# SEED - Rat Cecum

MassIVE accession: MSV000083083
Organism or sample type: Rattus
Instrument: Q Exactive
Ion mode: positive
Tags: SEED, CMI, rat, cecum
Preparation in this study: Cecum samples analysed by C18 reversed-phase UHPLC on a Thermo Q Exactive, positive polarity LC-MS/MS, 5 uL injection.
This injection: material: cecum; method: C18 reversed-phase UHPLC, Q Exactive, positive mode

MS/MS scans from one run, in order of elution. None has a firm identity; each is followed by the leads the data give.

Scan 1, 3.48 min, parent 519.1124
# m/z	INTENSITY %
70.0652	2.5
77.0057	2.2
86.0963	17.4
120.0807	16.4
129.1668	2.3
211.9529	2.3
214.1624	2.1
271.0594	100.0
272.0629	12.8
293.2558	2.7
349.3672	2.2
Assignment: By mass alone: 120.0807 C8H10N+, 86.0963 C5H12N+. Possible markers: 120.0807 (phenylalanine immonium), 86.0963 (leucine or isoleucine immonium). No formula scored well. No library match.

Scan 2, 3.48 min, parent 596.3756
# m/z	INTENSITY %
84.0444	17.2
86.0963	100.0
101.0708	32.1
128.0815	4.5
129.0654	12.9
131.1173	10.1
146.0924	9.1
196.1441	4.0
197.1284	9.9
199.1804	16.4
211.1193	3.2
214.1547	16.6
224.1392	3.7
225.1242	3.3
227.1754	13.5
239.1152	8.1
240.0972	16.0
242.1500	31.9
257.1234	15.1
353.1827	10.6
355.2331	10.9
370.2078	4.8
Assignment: By mass alone: 146.0924 C5H12N3O2+, 129.0654 C5H9N2O2+, 101.0708 C4H9N2O+, 86.0963 C5H12N+, 84.0444 C4H6NO+. Possible markers: 86.0963 (leucine or isoleucine immonium), 84.0444 (glutamate or glutamine fragment). No formula scored well. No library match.

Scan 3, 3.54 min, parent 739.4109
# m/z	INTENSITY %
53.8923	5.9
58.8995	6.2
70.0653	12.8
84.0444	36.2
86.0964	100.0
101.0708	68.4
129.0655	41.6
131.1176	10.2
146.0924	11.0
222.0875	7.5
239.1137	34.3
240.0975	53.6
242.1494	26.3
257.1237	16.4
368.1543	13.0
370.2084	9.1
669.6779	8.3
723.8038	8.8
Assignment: By mass alone: 146.0924 C5H12N3O2+, 131.1176 C6H15N2O+, 129.0655 C5H9N2O2+, 101.0708 C4H9N2O+, 86.0964 C5H12N+, 84.0444 C4H6NO+, 70.0653 C4H8N+. Possible markers: 86.0964 (leucine or isoleucine immonium), 84.0444 (glutamate or glutamine fragment). No formula scored well. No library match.

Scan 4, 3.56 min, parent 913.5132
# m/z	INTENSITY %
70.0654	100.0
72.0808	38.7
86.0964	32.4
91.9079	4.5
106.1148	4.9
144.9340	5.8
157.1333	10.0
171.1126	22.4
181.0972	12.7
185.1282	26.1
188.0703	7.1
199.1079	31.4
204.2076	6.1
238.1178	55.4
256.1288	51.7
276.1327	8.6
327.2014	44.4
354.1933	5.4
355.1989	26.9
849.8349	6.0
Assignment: By mass alone: 171.1126 C8H15N2O2+, 157.1333 C8H17N2O+, 86.0964 C5H12N+, 72.0808 C4H10N+, 70.0654 C4H8N+. Possible markers: 86.0964 (leucine or isoleucine immonium), 70.0654 (proline immonium). No formula scored well. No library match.

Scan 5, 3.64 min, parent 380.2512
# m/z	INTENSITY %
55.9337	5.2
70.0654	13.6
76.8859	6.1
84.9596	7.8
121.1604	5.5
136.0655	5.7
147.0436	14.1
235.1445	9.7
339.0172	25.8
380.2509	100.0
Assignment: The ion is C18H35N3NaO4+. This ion alone may not settle the call.

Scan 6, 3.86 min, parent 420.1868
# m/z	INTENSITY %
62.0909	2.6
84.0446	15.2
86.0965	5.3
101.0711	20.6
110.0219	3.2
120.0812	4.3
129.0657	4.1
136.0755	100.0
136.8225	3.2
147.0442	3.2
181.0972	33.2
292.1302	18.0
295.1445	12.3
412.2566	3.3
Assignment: Ion formula probably C19H26N5O6+.
Peaks: 295.1445 = C18H19N2O2+; 292.1302 = C16H20O5+•; 181.0972 = C9H13N2O2+; 136.0755 = C8H10NO+; 129.0657 = C5H9N2O2+; 120.0812 = C8H10N+; 101.0711 = C4H9N2O+; 86.0965 = C5H12N+; 84.0446 = C4H6NO+

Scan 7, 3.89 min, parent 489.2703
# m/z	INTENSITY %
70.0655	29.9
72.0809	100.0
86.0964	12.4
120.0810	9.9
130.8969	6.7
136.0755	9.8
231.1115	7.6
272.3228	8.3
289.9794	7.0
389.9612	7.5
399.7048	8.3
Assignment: Ion formula probably C25H37N4O6+. The call may need more than this one scan.
Chance of each structure for C25H36N4O6 [M+H]+: CC(C)CC(N)C(=O)N1CCCC1C(=O)N1CCCC1C(=O)NC(Cc1ccc(O)cc1)C(=O)O (in silico): 0.06; CCC(C)C(N)C(=O)N1CCCC1C(=O)N1CCCC1C(=O)NC(Cc1ccc(O)cc1)C(=O)O (in silico): 0.05; something else: 0.89
Peaks: 231.1115 = C13H15N2O2+; 136.0755 = C8H10NO+; 120.0810 = C8H10N+; 86.0964 = C5H12N+; 72.0809 = C4H10N+; 70.0655 = C4H8N+

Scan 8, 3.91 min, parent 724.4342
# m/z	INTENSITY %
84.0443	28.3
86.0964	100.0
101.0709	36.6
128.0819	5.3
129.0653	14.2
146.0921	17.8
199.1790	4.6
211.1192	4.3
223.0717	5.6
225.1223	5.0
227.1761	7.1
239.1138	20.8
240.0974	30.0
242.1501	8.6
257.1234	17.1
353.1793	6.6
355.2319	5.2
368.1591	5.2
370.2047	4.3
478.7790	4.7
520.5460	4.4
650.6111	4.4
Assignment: By mass alone: 146.0921 C5H12N3O2+, 129.0653 C5H9N2O2+, 128.0819 C5H10N3O+, 101.0709 C4H9N2O+, 86.0964 C5H12N+, 84.0443 C4H6NO+. Possible markers: 86.0964 (leucine or isoleucine immonium), 84.0443 (glutamate or glutamine fragment). No formula scored well. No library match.

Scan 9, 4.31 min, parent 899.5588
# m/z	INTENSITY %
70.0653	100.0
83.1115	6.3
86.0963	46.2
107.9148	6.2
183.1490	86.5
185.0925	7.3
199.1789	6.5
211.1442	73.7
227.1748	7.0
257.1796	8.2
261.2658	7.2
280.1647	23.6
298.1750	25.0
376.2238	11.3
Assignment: Ion formula probably C46H75N8O10+.
Peaks: 298.1750 = C14H24N3O4+; 280.1647 = C14H22N3O3+; 227.1748 = C12H23N2O2+; 211.1442 = C11H19N2O2+; 185.0925 = C8H13N2O3+; 183.1490 = C10H19N2O+; 86.0963 = C5H12N+; 70.0653 = C4H8N+

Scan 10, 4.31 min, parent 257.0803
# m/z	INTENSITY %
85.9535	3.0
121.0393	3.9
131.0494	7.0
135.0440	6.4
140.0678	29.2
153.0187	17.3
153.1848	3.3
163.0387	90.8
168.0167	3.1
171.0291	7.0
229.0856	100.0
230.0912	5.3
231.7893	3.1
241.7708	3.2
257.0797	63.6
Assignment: Ion C15H13O4+, likely [M+H]+ of C15H12O4; structure open.
Peaks: 257.0797 = C15H13O4+ (precursor); 229.0856 = C14H13O3+ loss of CO; 163.0387 = C9H7O3+ loss of C6H6O; 153.0187 = C7H5O4+; 135.0440 = C8H7O2+; 131.0494 = C9H7O+

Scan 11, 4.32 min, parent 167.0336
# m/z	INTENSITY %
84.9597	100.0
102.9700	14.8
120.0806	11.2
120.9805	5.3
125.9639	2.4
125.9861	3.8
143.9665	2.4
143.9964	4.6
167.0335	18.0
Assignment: Likely inorganic or metal-containing ion.

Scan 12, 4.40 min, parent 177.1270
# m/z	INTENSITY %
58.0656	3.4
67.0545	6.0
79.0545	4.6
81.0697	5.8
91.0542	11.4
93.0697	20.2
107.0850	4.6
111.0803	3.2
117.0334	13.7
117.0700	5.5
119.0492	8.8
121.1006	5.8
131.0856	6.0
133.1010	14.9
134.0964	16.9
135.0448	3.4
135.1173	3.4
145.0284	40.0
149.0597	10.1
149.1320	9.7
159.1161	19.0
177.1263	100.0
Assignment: The ion is C12H17O+.
Peaks: 177.1263 = C12H17O+ (precursor); 159.1161 = C12H15+ loss of H2O; 149.1320 = C11H17+ loss of CO; 135.1173 = C10H15+ loss of C2H2O; 133.1010 = C10H13+ loss of C2H4O; 131.0856 = C10H11+ loss of C2H6O; 121.1006 = C9H13+ loss of C3H4O; 119.0492 = C8H7O+ loss of C4H10; 117.0700 = C9H9+ loss of C3H8O; 111.0803 = C7H11O+ loss of C5H6; 107.0850 = C8H11+ loss of C4H6O; 93.0697 = C7H9+ loss of C5H8O; 91.0542 = C7H7+ loss of C5H10O; 81.0697 = C6H9+ loss of C6H8O; 79.0545 = C6H7+ loss of C6H10O; 67.0545 = C5H7+

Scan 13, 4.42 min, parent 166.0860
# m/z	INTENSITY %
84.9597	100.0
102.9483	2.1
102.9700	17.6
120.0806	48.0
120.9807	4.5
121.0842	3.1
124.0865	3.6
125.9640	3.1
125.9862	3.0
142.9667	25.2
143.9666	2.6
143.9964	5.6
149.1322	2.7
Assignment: The ion is C9H12NO2+. Some main peaks are unassigned, so the spectrum may be mixed.

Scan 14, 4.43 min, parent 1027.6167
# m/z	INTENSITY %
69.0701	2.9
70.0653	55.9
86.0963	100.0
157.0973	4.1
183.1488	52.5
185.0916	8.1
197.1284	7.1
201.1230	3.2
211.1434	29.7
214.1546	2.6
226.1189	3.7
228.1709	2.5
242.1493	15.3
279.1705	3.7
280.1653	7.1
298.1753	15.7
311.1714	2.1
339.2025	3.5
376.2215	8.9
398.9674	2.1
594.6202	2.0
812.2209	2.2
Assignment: By mass alone: 86.0963 C5H12N+, 70.0653 C4H8N+. Possible markers: 86.0963 (leucine or isoleucine immonium), 70.0653 (proline immonium). No formula scored well. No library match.

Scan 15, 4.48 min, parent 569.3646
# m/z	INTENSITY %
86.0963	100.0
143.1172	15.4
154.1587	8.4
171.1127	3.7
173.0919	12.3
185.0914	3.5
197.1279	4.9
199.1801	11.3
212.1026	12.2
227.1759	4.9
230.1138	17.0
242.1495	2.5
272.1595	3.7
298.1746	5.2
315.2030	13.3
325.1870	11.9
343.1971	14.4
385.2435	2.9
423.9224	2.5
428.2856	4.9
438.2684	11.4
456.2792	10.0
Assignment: Ion C27H49N6O7+, likely [M+H]+ of C27H48N6O7; structure open. Likely class: Carboxylic acids and derivatives.
Peaks: 456.2792 = C21H38N5O6+; 428.2856 = C20H38N5O5+; 343.1971 = C15H27N4O5+; 325.1870 = C15H25N4O4+; 315.2030 = C14H27N4O4+; 230.1138 = C9H16N3O4+; 227.1759 = C12H23N2O2+; 212.1026 = C9H14N3O3+; 199.1801 = C11H23N2O+; 197.1279 = C10H17N2O2+; 173.0919 = C7H13N2O3+; 154.1587 = C10H20N+; 143.1172 = C7H15N2O+; 86.0963 = C5H12N+

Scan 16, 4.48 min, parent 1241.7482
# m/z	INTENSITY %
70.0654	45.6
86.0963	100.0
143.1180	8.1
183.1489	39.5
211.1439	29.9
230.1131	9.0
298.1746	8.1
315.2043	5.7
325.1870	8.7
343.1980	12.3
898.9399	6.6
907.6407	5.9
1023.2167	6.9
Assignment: By mass alone: 143.1180 C7H15N2O+, 86.0963 C5H12N+, 70.0654 C4H8N+. Possible markers: 86.0963 (leucine or isoleucine immonium), 70.0654 (proline immonium). No formula scored well. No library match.

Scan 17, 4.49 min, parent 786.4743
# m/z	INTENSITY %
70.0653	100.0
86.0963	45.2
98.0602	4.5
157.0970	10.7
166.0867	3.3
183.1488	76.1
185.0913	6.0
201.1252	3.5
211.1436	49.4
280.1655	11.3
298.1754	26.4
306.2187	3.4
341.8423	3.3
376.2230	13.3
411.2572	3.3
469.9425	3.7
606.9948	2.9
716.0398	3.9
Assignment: [M+H]+ of C40H63N7O9; a weak lead is CCC(C)C(NC(=O)C(N)CC(C)C)C(=O)NC(Cc1ccccc1)C(=O)NC(CO)C(=O)N1CCCC1C(=O)NC(C(=O)N1CCCC1C(=O)O)C(C)CC or something close to it.
Peaks: 298.1754 = C14H24N3O4+; 280.1655 = C14H22N3O3+; 211.1436 = C11H19N2O2+; 185.0913 = C8H13N2O3+; 183.1488 = C10H19N2O+; 157.0970 = C7H13N2O2+; 98.0602 = C5H8NO+; 86.0963 = C5H12N+; 70.0653 = C4H8N+

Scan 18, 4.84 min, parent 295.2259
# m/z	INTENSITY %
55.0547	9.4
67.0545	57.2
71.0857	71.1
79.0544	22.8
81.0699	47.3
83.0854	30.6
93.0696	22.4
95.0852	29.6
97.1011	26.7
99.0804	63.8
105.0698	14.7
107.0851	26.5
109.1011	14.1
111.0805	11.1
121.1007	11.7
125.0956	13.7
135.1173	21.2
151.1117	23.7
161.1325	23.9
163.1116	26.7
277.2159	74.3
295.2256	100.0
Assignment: A weak lead: FA 18:3;O, C18H30O3, [M+H]+.
Peaks: 295.2256 = C18H31O3+ (precursor); 277.2159 = C18H29O2+ loss of H2O; 163.1116 = C11H15O+; 161.1325 = C12H17+; 151.1117 = C10H15O+; 135.1173 = C10H15+; 125.0956 = C8H13O+; 121.1007 = C9H13+; 111.0805 = C7H11O+; 109.1011 = C8H13+; 107.0851 = C8H11+; 105.0698 = C8H9+; 99.0804 = C6H11O+; 97.1011 = C7H13+; 95.0852 = C7H11+; 93.0696 = C7H9+; 83.0854 = C6H11+; 81.0699 = C6H9+; 79.0544 = C6H7+; 71.0857 = C5H11+; 67.0545 = C5H7+; 55.0547 = C4H7+

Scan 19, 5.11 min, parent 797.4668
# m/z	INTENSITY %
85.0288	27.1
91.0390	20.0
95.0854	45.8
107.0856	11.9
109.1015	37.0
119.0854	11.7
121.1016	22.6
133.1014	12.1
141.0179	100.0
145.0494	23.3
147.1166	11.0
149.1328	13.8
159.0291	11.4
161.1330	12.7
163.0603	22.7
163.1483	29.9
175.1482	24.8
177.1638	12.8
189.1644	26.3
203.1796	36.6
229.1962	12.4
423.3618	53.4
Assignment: [M+H]+ of C42H68O14; a weak lead is Soyasaponin III, CC1(C)CC(O)C2(C)CCC3(C)C(=CCC4C5(C)CCC(OC6OC(C(=O)O)C(O)C(O)C6OC6OC(CO)C(O)C(O)C6O)C(C)(CO)C5CCC43C)C2C1 or something close to it.
Chance of each structure for C42H68O14 [M+H]+: Soyasaponin III, CC1(C)CC(O)C2(C)CCC3(C)C(=CCC4C5(C)CCC(OC6OC(C(=O)O)C(O)C(O)C6OC6OC(CO)C(O)C(O)C6O)C(C)(CO)C5CCC43C)C2C1: 0.29; something else: 0.71
Peaks: 423.3618 = C30H47O+; 203.1796 = C15H23+; 189.1644 = C14H21+; 177.1638 = C13H21+; 175.1482 = C13H19+; 163.1483 = C12H19+; 163.0603 = C6H11O5+; 161.1330 = C12H17+; 159.0291 = C6H7O5+; 149.1328 = C11H17+; 147.1166 = C11H15+; 145.0494 = C6H9O4+; 141.0179 = C6H5O4+; 133.1014 = C10H13+; 121.1016 = C9H13+; 119.0854 = C9H11+; 109.1015 = C8H13+; 107.0856 = C8H11+; 95.0854 = C7H11+; 91.0390 = C3H7O3+; 85.0288 = C4H5O2+

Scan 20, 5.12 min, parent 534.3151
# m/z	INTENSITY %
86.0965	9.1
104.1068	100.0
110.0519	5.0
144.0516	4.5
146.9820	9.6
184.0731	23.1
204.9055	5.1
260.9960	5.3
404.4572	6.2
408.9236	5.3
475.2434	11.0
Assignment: Likely the lipid PC 18:2 (C26H48NO8P, [M+H]+).
Peaks: 475.2434 = C23H40O8P+ loss of C3H9N; 184.0731 = C5H15NO4P+; 104.1068 = C5H14NO+; 86.0965 = C5H12N+

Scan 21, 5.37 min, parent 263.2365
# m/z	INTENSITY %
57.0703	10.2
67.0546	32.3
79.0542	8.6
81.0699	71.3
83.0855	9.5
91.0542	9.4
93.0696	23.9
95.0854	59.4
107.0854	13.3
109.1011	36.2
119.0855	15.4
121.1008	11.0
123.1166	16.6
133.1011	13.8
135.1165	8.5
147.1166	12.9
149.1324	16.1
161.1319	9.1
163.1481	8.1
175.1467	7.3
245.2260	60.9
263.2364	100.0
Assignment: The ion is C18H31O+. Likely class: Fatty Acyls.
Peaks: 263.2364 = C18H31O+ (precursor); 245.2260 = C18H29+ loss of H2O; 163.1481 = C12H19+; 161.1319 = C12H17+; 149.1324 = C11H17+; 147.1166 = C11H15+; 135.1165 = C10H15+; 133.1011 = C10H13+; 123.1166 = C9H15+; 121.1008 = C9H13+; 119.0855 = C9H11+; 109.1011 = C8H13+; 107.0854 = C8H11+; 95.0854 = C7H11+; 93.0696 = C7H9+; 91.0542 = C7H7+; 83.0855 = C6H11+; 81.0699 = C6H9+; 79.0542 = C6H7+; 67.0546 = C5H7+; 57.0703 = C4H9+

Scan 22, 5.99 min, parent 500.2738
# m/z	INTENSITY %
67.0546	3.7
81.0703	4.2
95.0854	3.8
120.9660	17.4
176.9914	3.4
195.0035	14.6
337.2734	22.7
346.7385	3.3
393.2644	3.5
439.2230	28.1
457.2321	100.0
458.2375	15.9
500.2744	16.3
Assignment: A weak lead: LPE 18:2, C23H44NO7P, [M+Na]+.
Peaks: 500.2744 = C23H44NNaO7P+ (precursor); 457.2321 = C21H39NaO7P+ loss of C2H5N; 439.2230 = C21H37NaO6P+ loss of C2H7NO; 337.2734 = C21H37O3+; 195.0035 = C3H9NaO6P+; 81.0703 = C6H9+
